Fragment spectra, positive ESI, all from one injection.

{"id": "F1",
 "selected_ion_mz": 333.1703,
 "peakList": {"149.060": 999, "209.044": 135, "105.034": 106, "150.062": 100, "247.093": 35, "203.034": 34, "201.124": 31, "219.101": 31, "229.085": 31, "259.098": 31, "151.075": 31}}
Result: Tentative formulas, best first: C19H25O5+, score 0.65. If right, neutral C19H24O5, [M+H]+. Assuming C19H25O5+: fragment formulas: 209.044 C10H9O5+, 149.060 C9H9O2+, 105.034 C7H5O+. tR 277 s.

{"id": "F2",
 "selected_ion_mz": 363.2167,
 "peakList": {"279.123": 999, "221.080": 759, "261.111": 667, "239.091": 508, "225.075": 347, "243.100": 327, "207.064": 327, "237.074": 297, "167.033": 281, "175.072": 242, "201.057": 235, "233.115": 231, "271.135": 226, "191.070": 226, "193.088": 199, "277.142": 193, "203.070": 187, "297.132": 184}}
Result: C21H31O5+; most likely C21H30O5 as [M+H]+. No structure assigned. tR 324 s.

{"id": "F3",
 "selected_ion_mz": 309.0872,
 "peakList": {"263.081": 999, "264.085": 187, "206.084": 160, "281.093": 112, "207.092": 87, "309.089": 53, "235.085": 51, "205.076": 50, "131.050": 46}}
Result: [M+H]+ of C17H12N2O4, probably Flazin, O=C(O)c1cc2c([nH]c3ccccc32)c(-c2ccc(CO)o2)n1. Likely class: Harmala alkaloids. (p = 0.81). tR 275 s.
Chance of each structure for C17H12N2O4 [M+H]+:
Flazin, O=C(O)c1cc2c([nH]c3ccccc32)c(-c2ccc(CO)o2)n1, p=0.81
none of these, p=0.19
Annotated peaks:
309.089 C17H13N2O4+ precursor
263.081 C16H11N2O2+ (CH2O2 lost)
235.085 C15H11N2O+ (C2H2O3 lost)
207.092 C14H11N2+ (C3H2O4 lost)
206.084 C14H10N2+•
205.076 C14H9N2+ (C3H4O4 lost)
131.050 C9H7O+ (C8H6N2O3 lost)

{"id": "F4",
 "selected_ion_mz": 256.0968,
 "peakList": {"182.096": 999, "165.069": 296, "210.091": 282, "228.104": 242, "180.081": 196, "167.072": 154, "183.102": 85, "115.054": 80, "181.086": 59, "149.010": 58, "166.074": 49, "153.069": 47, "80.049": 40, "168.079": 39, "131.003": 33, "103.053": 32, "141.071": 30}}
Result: Tentatively O=Cc1ccc2n1C(Cc1ccccc1)C(=O)OC2 (C15H13NO3, [M+H]+). (p = 0.63). tR 269 s.
Chance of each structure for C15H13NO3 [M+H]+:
O=Cc1ccc2n1C(Cc1ccccc1)C(=O)OC2, p=0.63
O=C(O)Cc1cc2c([nH]1)C(=O)c1ccccc1CC2, p=0.04
none of these, p=0.33
Annotated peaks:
210.091 C14H12NO+ (CH2O2 lost)
182.096 C13H12N+ (C2H2O3 lost)
180.081 C13H10N+ (C2H4O3 lost)
167.072 C12H9N+•
165.069 C13H9+ (C2H5NO3 lost)
153.069 C12H9+ (C3H5NO3 lost)
115.054 C9H7+ (C6H7NO3 lost)
80.049 C5H6N+ (C10H8O3 lost)

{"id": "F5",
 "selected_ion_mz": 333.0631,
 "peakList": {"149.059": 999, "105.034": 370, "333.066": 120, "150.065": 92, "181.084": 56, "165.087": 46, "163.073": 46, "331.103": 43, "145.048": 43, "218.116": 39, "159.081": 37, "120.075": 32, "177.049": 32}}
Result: [M+Na]+ of C12H14N4O4S, probably Sulfadimethoxine, COc1cc(NS(=O)(=O)c2ccc(N)cc2)nc(OC)n1. Likely class: Benzene and substituted derivatives. This ion alone may not settle the call. (p = 0.74). tR 263 s.
Annotated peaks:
333.066 C12H14N4NaO4S+ precursor
163.073 C8H12NaO2+ (C4H2N4O2S lost)
149.059 C9H9O2+ (C3H5N4NaO2S lost)
145.048 C5H6N4Na+ (C7H8O4S lost)
105.034 C7H5O+

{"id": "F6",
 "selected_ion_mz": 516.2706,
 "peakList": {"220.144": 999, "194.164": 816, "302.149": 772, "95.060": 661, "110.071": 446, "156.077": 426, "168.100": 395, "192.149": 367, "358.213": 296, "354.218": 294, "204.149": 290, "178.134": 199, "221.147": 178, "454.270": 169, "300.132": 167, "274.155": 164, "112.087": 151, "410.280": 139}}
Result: Ion formula probably C27H38N3O7+. (p = 0.71). tR 298 s.
Annotated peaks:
454.270 C26H36N3O4+ (CH2O3 lost)
410.280 C25H36N3O2+ (C2H2O5 lost)
358.213 C20H28N3O3+ (C7H10O4 lost)
354.218 C21H28N3O2+ (C6H10O5 lost)
302.149 C16H20N3O3+
300.132 C13H20N2O6+•
274.155 C15H20N3O2+
220.144 C12H18N3O+
204.149 C12H18N3+
192.149 C11H18N3+
178.134 C10H16N3+
156.077 C6H10N3O2+
112.087 C5H10N3+
110.071 C5H8N3+
95.060 C5H7N2+

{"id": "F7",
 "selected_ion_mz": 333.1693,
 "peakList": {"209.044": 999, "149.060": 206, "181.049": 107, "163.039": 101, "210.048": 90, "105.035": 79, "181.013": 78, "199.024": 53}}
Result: Ion formula probably C19H25O5+. (p = 0.67). tR 344 s.
Annotated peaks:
209.044 C10H9O5+ (C9H16 lost)
181.049 C9H9O4+ (C10H16O lost)
181.013 C8H5O5+ (C11H20 lost)
163.039 C9H7O3+ (C10H18O2 lost)
149.060 C9H9O2+ (C10H16O3 lost)

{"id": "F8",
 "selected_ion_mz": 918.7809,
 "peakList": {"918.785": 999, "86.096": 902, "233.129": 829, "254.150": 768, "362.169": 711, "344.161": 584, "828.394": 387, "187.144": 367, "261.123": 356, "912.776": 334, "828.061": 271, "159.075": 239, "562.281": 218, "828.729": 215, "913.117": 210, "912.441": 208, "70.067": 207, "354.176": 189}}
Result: Low-mass fragments fit 86.096 C5H12N+. Possible markers: 86.096 (leucine or isoleucine immonium). tR 255 s.

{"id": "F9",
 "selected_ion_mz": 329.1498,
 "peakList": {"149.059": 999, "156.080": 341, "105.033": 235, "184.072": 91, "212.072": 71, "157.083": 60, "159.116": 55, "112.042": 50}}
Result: C18H21N2O4+; most likely C18H20N2O4 as [M+H]+. No structure assigned. (p = 0.80). tR 315 s.
Annotated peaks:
159.116 C12H15+ (C6H6N2O4 lost)
156.080 C11H10N+ (C7H11NO4 lost)
149.059 C9H9O2+ (C9H12N2O2 lost)
105.033 C7H5O+

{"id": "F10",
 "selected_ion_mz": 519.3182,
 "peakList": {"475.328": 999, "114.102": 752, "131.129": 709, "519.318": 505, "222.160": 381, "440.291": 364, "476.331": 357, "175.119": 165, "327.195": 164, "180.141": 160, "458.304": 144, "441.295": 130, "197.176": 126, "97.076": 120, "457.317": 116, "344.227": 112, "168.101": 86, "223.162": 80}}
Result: Neutral losses: CO2 to 475.328. Low-mass fragments fit 131.129 C5H15N4+, 114.102 C5H12N3+, 97.076 C5H9N2+. Tentative formulas, best first: C27H43N4O6+, score 0.12. tR 319 s.

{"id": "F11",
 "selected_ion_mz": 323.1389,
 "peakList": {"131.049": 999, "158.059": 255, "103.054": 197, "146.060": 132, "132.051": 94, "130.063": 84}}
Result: Tentatively O=C(C=Cc1ccccc1)NCCC1(O)C(=O)Nc2ccccc21 (C19H18N2O3, [M+H]+). (p = 0.68). tR 278 s.
Chance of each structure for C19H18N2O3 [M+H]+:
O=C(C=Cc1ccccc1)NCCC1(O)C(=O)Nc2ccccc21, p=0.68
none of these, p=0.32
Annotated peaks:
158.059 C10H8NO+ (C9H11NO2 lost)
146.060 C9H8NO+ (C10H11NO2 lost)
131.049 C9H7O+ (C10H12N2O2 lost)
103.054 C8H7+

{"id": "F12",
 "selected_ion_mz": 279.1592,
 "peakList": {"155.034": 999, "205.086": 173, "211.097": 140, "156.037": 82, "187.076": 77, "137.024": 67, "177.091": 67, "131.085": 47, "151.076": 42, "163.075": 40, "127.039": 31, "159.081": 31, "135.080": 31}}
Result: [M+H]+ of C16H22O4, probably CC(C)=CCC1=C(O)C(O)(CC=C(C)C)C(=O)CC1=O. (p = 0.74). tR 322 s.
Chance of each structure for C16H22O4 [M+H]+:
CC(C)=CCC1=C(O)C(O)(CC=C(C)C)C(=O)CC1=O, p=0.74
none of these, p=0.26
Annotated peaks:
211.097 C11H15O4+ (C5H8 lost)
205.086 C12H13O3+ (C4H10O lost)
177.091 C11H13O2+ (C5H10O2 lost)
163.075 C10H11O2+ (C6H12O2 lost)
155.034 C7H7O4+ (C9H16 lost)
151.076 C9H11O2+ (C7H12O2 lost)
137.024 C7H5O3+ (C9H18O lost)
131.085 C10H11+ (C6H12O4 lost)

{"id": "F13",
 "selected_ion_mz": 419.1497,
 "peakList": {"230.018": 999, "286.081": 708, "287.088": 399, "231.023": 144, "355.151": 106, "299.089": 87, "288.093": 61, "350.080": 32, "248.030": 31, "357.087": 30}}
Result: No annotation. tR 344 s.

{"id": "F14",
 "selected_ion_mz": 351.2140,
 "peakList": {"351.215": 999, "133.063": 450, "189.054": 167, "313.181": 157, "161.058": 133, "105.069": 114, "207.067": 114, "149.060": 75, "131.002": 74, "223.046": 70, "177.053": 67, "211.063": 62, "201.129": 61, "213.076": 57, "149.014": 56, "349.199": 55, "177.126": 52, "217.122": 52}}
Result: Ion formula probably C18H32NaO5+. This ion alone may not settle the call. tR 299 s.

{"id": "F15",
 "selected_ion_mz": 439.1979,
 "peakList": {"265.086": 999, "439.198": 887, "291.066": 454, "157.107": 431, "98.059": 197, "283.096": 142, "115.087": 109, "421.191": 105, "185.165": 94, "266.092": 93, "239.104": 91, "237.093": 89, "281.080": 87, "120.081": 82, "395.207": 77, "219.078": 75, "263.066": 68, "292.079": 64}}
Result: Tentatively NC(N)=NCCCCNC(=O)C1c2cc(C=CC(=O)O)ccc2OC1c1ccc(O)cc1 or a related isomer (C23H26N4O5, [M+H]+). (p = 0.51). tR 241 s.
Chance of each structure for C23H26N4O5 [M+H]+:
NC(N)=NCCCCNC(=O)C1c2cc(C=CC(=O)O)ccc2OC1c1ccc(O)cc1, p=0.38
NC(N)=NCCCCNC(=O)C=Cc1ccc2c(c1)C(C(=O)O)C(c1ccc(O)cc1)O2, p=0.07
N=C(N)NCCCCNC(=O)C1C(=Cc2ccc(O)cc2)C(=O)OC1c1ccc(O)cc1 (in silico), p=0.03
none of these, p=0.52
Annotated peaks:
439.198 C23H27N4O5+ precursor
395.207 C22H27N4O3+ (CO2 lost)
291.066 C18H11O4+ (C5H16N4O lost)
283.096 C17H15O4+ (C6H12N4O lost)
281.080 C17H13O4+ (C6H14N4O lost)
266.092 C15H12N3O2+ (C8H15NO3 lost)
265.086 C17H13O3+ (C6H14N4O2 lost)
263.066 C12H11N2O5+ (C11H16N2 lost)
157.107 C6H13N4O+
120.081 C8H10N+
115.087 C5H11N2O+
98.059 C5H8NO+

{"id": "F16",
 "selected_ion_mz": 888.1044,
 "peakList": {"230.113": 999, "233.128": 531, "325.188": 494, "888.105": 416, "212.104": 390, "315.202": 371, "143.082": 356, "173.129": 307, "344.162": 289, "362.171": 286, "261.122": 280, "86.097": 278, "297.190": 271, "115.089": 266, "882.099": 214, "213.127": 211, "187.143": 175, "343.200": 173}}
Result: Low-mass fragments fit 143.082 C6H11N2O2+, 86.097 C5H12N+. Possible markers: 86.097 (leucine or isoleucine immonium). tR 252 s.

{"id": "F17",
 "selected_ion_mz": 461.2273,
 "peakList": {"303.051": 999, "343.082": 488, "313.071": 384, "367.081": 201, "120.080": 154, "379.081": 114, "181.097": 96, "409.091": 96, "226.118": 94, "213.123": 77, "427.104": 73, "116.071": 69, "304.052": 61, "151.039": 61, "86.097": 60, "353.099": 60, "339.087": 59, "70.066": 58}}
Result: Low-mass fragments fit 116.071 C5H10NO2+, 86.097 C5H12N+. tR 231 s.

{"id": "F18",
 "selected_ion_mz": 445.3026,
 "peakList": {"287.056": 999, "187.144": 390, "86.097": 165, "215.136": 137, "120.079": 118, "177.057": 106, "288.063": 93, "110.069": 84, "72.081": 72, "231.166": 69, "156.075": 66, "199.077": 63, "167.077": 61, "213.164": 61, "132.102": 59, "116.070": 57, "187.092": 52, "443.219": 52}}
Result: Low-mass fragments fit 132.102 C6H14NO2+, 116.070 C5H10NO2+, 72.081 C4H10N+. tR 239 s.

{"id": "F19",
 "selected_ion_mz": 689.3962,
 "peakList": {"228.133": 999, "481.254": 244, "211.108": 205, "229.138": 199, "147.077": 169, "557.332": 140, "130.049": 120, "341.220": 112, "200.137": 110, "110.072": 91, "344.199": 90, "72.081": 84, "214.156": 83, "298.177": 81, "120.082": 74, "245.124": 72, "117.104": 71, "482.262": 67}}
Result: Low-mass fragments fit 147.077 C5H11N2O3+, 130.049 C5H8NO3+, 72.081 C4H10N+. tR 270 s.

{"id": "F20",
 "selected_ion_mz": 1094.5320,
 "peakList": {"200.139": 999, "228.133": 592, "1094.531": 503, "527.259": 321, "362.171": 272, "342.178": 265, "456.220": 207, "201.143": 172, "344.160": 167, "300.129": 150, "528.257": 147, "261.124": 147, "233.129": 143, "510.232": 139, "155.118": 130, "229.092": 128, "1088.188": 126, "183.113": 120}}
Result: Low-mass fragments fit 155.118 C8H15N2O+. tR 260 s.

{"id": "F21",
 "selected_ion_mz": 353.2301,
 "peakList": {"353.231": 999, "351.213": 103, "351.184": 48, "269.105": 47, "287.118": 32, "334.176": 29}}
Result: Ion formula probably C18H34NaO5+. tR 311 s.

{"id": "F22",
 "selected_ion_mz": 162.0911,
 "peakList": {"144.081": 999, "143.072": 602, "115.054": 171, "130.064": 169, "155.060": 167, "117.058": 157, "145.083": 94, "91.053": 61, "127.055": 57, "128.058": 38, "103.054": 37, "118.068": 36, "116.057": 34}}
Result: [M+H]+ of C10H11NO, probably Indole-3-ethanol, OCCc1c[nH]c2ccccc12. Likely class: Indoles and derivatives. (p = 0.75). tR 232 s.
Chance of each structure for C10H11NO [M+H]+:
Indole-3-ethanol, OCCc1c[nH]c2ccccc12, p=0.75
none of these, p=0.25
Annotated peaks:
144.081 C10H10N+ (H2O lost)
143.072 C10H9N+•
130.064 C9H8N+ indolylmethyl (quinolinium)
127.055 C10H7+ (H2O + NH3 lost)
117.058 C8H7N+•
115.054 C9H7+ (CH5NO lost)

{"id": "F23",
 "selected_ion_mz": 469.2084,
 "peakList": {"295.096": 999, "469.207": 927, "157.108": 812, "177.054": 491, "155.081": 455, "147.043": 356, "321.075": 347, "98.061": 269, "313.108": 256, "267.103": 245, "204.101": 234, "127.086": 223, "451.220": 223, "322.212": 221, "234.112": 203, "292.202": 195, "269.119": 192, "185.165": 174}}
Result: Reads as calcium adduct ion (CaC18H36N3O7Na+). (p = 0.50). tR 238 s.

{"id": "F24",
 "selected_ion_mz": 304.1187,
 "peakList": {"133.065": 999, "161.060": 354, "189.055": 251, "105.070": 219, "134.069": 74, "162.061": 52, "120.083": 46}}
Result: Ion formula probably C16H18NO5+. (p = 0.70). tR 265 s.
Annotated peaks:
189.055 C11H9O3+ (C5H9NO2 lost)
161.060 C10H9O2+ (C6H9NO3 lost)
133.065 C9H9O+ (C7H9NO4 lost)
105.070 C8H9+ (C8H9NO5 lost)

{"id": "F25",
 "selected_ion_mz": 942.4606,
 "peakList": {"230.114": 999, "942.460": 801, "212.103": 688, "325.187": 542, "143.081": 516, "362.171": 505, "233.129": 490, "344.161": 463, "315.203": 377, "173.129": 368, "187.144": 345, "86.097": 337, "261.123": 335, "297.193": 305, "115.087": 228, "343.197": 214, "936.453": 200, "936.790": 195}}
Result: Low-mass fragments fit 143.081 C6H11N2O2+, 86.097 C5H12N+. Possible markers: 86.097 (leucine or isoleucine immonium). tR 257 s.

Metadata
Source given for the study: food metagenome
Instrument: maXis
Extract: ethanol-water
Method: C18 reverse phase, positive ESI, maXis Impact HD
Material: beverage
Data set: GFOP - Food - Plate1-26;28
